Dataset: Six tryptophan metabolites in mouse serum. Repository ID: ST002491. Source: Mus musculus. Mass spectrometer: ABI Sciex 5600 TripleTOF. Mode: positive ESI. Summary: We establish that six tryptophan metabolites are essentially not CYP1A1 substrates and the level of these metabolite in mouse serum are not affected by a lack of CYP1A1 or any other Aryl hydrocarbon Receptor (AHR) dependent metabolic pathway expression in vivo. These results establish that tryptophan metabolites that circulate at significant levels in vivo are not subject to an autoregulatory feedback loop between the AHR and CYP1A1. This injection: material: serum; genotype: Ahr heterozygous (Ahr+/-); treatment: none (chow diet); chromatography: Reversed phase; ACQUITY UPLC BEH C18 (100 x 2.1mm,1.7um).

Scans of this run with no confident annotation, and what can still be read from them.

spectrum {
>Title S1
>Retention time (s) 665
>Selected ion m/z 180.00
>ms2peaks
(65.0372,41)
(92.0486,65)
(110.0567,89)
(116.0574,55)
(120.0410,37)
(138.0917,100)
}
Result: Reads as inorganic or metal-containing ion. This scan alone may not settle the call.

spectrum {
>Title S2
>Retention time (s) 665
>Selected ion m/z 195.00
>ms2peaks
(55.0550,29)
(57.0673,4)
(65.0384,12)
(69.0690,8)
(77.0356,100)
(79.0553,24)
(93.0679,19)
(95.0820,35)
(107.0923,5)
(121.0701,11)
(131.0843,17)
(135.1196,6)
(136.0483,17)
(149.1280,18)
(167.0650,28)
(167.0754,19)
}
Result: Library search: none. Formula: undetermined.

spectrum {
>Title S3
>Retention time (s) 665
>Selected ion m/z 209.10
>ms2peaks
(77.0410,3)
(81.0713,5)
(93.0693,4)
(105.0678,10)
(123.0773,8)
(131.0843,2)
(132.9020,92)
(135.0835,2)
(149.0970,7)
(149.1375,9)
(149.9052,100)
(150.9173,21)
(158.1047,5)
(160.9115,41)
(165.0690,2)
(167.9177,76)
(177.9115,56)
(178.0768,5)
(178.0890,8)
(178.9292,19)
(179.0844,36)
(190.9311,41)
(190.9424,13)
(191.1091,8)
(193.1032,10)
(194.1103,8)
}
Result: Reads as inorganic or metal-containing ion.

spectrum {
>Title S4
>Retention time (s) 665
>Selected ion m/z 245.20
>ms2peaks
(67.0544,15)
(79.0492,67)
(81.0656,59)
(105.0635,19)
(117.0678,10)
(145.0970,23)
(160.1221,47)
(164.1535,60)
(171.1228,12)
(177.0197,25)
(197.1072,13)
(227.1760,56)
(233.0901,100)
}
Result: Reads as inorganic or metal-containing ion. This scan alone may not settle the call.

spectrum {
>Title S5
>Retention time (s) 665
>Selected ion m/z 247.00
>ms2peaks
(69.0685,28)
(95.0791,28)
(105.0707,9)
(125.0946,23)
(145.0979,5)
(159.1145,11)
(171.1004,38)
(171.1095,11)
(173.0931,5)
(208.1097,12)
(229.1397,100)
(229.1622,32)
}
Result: Reads as inorganic or metal-containing ion. This scan alone may not settle the call.

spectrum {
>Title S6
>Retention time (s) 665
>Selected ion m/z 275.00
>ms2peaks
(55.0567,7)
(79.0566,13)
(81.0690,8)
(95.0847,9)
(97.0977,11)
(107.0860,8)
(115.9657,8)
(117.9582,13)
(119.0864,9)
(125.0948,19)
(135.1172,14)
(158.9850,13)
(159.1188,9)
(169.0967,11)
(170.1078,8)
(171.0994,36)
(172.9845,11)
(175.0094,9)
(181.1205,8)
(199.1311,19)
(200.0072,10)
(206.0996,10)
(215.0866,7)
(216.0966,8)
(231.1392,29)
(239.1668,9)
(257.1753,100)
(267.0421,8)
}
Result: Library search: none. Formula: undetermined.

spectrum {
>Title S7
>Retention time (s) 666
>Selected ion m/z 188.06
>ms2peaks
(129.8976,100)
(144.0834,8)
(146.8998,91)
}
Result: Reads as inorganic or metal-containing ion. This scan alone may not settle the call.

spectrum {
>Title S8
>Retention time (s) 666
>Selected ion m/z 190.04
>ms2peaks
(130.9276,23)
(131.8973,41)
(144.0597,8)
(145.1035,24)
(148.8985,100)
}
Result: Reads as inorganic or metal-containing ion. This scan alone may not settle the call.

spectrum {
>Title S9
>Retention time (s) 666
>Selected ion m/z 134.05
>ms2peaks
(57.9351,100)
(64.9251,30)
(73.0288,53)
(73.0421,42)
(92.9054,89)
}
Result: Reads as inorganic or metal-containing ion. This scan alone may not settle the call.

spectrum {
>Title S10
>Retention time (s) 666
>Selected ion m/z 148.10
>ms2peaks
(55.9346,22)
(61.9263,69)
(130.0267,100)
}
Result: Reads as inorganic or metal-containing ion. This scan alone may not settle the call.

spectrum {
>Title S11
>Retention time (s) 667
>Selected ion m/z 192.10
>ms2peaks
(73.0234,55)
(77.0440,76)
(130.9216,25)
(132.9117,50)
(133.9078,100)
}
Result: Reads as inorganic or metal-containing ion. This scan alone may not settle the call.

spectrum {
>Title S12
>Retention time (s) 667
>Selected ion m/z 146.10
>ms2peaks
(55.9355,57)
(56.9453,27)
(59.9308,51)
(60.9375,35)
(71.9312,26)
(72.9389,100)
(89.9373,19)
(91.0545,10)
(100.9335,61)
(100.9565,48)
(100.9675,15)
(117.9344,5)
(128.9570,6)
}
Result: Reads as inorganic or metal-containing ion.

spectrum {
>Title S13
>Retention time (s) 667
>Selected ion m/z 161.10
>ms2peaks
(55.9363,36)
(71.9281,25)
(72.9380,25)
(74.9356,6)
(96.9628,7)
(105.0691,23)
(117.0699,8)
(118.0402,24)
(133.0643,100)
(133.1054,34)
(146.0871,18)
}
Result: Reads as inorganic or metal-containing ion. This scan alone may not settle the call.

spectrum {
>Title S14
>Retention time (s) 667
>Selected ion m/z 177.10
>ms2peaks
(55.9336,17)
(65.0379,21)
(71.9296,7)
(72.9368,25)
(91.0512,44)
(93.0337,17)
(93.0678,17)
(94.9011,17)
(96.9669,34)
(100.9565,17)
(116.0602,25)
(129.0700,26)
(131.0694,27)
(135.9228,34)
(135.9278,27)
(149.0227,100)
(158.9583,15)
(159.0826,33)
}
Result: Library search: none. Formula: undetermined.

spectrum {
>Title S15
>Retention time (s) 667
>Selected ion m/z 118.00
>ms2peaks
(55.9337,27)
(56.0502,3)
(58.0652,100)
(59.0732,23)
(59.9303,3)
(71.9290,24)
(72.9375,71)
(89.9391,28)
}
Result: Reads as inorganic or metal-containing ion.

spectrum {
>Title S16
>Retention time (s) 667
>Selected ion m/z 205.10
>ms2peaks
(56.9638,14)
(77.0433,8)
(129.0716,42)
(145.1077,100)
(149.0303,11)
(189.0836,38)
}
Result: Reads as inorganic or metal-containing ion. This scan alone may not settle the call.

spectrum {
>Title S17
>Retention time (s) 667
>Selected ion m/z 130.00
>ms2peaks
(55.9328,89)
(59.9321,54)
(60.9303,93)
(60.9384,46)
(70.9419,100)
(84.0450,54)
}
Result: Reads as inorganic or metal-containing ion.

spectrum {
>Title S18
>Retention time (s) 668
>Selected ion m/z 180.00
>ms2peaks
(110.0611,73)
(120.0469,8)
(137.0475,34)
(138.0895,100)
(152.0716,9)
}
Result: Reads as inorganic or metal-containing ion. This scan alone may not settle the call.

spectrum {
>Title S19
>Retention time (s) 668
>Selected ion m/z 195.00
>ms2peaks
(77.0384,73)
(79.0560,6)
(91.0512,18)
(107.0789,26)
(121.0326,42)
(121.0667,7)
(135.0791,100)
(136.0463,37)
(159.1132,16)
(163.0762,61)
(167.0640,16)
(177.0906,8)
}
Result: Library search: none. Formula: undetermined.
